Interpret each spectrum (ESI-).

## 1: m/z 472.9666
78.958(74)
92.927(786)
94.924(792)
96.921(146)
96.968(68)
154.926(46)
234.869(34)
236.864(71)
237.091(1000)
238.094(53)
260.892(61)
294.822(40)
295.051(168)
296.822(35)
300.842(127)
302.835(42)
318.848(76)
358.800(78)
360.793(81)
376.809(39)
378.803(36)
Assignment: Likely inorganic or metal-containing ion.

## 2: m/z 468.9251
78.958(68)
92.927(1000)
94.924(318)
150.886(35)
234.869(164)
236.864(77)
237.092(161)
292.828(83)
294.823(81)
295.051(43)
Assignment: Likely inorganic or metal-containing ion.

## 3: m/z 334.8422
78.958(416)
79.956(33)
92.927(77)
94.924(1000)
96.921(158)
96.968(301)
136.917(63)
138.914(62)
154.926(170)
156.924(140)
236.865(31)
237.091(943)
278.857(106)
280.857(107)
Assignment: Likely inorganic or metal-containing ion.

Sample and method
Species named by the depositors: Rattus norvegicus
Mass spectrometer: Thermo Q Exactive HF-X Orbitrap
Method: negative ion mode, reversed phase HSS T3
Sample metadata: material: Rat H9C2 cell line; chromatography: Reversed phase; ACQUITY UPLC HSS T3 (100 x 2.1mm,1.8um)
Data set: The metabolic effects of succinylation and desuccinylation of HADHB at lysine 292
